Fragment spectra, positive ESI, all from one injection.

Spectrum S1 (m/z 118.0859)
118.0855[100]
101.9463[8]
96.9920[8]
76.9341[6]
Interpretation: Best ion formula, uncertain: C5H12NO2+. This scan alone may not settle the call. Observed at 357 s.

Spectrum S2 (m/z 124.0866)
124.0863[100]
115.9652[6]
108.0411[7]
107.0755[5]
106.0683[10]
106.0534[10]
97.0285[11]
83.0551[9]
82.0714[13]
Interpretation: The ion is C6H10N3+. This scan alone may not settle the call. Observed at 358 s.

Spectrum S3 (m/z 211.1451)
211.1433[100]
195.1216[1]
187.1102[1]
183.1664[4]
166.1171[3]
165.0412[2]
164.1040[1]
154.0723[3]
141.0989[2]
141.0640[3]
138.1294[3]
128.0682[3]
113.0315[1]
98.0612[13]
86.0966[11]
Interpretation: C11H19N2O2+; most likely C11H18N2O2 as [M+H]+. No structure assigned. Class: Carboxylic acids and derivatives. Observed at 415 s.
Fragment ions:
- 211.1433 precursor
- 138.1294 C9H16N+ (C2H3NO2 lost)
- 98.0612 C5H8NO+
- 86.0966 C5H12N+
Possible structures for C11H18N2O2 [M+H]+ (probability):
- Cyclo(proline-leucine), CC(C)CC1NC(=O)C2CCCN2C1=O: 0.15
- not listed: 0.85

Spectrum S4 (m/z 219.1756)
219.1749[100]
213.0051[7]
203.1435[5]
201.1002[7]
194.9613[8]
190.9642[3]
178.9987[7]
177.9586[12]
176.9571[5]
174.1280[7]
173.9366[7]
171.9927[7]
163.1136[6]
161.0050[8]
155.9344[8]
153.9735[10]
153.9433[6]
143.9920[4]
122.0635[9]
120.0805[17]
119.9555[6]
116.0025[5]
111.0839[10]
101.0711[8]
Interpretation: Precursor loses C4H8 to 163.1136. Formula: undetermined. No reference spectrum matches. Observed at 300 s.

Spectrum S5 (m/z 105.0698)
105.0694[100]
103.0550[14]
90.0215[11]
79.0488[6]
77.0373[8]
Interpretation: The ion is C8H9+. This scan alone may not settle the call. Observed at 289 s.

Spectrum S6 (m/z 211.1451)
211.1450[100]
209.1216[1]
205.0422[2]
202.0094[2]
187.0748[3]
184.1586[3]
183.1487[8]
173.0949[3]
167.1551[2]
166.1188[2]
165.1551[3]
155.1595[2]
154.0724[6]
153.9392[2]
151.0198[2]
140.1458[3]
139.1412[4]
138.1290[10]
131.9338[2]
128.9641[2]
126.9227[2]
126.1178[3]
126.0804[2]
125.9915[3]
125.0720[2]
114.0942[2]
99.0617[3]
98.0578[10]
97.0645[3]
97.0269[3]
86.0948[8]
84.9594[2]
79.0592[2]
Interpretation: Best ion formula, uncertain: C11H19N2O2+. Observed at 288 s.

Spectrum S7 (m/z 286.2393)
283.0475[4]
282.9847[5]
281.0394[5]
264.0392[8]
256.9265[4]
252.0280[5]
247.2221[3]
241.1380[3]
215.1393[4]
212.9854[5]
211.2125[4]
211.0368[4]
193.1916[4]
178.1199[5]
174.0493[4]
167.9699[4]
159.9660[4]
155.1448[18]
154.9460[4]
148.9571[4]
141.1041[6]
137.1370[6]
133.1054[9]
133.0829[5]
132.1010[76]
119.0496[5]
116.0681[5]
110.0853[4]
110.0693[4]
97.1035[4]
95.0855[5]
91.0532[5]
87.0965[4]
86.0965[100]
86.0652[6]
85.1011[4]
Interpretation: Tentatively Leu-C10:0, CCCCCCCCCC(=O)NC(CC(C)C)C(=O)O or a related isomer (C16H31NO3, [M+H]+). This scan alone may not settle the call. Observed at 273 s.
Fragment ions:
- 155.1448 C10H19O+
- 132.1010 C6H14NO2+
- 119.0496 C8H7O+
- 95.0855 C7H11+
- 91.0532 C7H7+
- 86.0965 C5H12N+
- 85.1011 C6H13+
Possible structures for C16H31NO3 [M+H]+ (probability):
- Leu-C10:0, CCCCCCCCCC(=O)NC(CC(C)C)C(=O)O: 0.18
- 2-(decanoylamino)hexanoic acid, CCCCCCCCCC(=O)NC(CCCC)C(=O)O: 0.10
- 2-(decanoylamino)-3-methylpentanoic acid, CCCCCCCCCC(=O)NC(C(=O)O)C(C)CC (in silico): 0.05
- not listed: 0.67

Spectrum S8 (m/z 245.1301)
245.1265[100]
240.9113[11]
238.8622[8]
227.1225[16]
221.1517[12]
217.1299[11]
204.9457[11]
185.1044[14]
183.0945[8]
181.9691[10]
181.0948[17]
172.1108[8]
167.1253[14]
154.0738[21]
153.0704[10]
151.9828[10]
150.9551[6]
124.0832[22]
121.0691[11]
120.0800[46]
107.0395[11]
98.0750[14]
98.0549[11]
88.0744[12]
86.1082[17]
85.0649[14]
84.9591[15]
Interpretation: Best ion formula, uncertain: C14H17N2O2+. Observed at 310 s.

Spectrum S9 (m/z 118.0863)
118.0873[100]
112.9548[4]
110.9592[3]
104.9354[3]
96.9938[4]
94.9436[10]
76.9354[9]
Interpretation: Best ion formula, uncertain: C5H12NO2+. This scan alone may not settle the call. Observed at 390 s.

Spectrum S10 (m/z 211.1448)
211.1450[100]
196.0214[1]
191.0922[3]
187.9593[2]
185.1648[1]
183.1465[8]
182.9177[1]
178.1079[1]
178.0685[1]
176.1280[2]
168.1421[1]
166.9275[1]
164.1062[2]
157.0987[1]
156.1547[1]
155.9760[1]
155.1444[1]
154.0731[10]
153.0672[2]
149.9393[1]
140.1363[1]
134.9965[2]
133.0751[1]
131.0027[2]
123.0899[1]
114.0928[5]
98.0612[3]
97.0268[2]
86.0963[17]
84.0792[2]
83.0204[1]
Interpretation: C11H19N2O2+; most likely C11H18N2O2 as [M+H]+. No structure assigned. Observed at 312 s.
Fragment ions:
- 211.1450 precursor
- 164.1062 C10H14NO+ (CH5NO lost)
- 157.0987 C7H13N2O2+ (C4H6 lost)
- 155.1444 C10H19O+ (CN2O lost)
- 153.0672 C7H9N2O2+ (C4H10 lost)
- 133.0751 C8H9N2+ (C3H10O2 lost)
- 114.0928 C6H12NO+ (C5H7NO lost)
- 98.0612 C5H8NO+
- 97.0268 C5H5O2+
- 86.0963 C5H12N+
- 84.0792 C5H10N+
Possible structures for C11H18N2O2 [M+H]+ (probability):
- Cyclo(proline-leucine), CC(C)CC1NC(=O)C2CCCN2C1=O: 0.34
- CCCCC1NC(=O)C2CCCN2C1=O: 0.04
- not listed: 0.62

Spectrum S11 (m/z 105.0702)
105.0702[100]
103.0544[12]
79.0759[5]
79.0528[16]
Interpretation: The ion is C8H9+. Observed at 389 s.

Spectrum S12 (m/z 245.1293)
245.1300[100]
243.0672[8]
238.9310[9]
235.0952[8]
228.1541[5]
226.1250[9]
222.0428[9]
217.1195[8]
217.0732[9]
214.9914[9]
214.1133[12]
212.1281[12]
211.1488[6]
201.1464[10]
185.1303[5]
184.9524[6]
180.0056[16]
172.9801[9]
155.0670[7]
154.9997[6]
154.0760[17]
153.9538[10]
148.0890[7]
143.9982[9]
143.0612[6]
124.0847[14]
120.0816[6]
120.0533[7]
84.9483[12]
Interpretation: The ion is C14H17N2O2+. This scan alone may not settle the call. Observed at 282 s.

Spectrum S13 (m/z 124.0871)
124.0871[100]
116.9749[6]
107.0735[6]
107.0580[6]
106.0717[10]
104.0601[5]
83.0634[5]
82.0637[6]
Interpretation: The ion is C6H10N3+. Observed at 416 s.

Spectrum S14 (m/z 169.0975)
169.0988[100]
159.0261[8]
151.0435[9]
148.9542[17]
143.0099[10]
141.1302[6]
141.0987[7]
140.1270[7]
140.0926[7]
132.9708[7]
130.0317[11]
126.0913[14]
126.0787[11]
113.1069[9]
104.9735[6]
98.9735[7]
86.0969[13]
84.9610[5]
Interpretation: Best ion formula, uncertain: C8H13N2O2+. This scan alone may not settle the call. Observed at 280 s.

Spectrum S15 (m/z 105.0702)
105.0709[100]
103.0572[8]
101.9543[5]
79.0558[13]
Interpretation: Best ion formula, uncertain: C8H9+. Observed at 355 s.

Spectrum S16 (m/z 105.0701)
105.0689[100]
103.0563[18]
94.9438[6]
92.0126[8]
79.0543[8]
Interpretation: The ion is C8H9+. This scan alone may not settle the call. Observed at 322 s.

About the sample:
Species named by the depositors: Escherichia coli
Instrument: maXis 4G
Preparation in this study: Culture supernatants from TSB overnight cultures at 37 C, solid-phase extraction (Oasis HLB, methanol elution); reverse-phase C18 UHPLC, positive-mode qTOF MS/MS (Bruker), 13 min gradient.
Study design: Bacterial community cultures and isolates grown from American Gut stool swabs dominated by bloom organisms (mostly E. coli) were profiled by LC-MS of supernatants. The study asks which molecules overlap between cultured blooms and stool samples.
Material: culture supernatant
Extract: solid-phase extraction, methanol eluate
Medium: tryptic soy broth
Study: AMG Bloom Attack
Keywords: bacteria, cultures, bloom
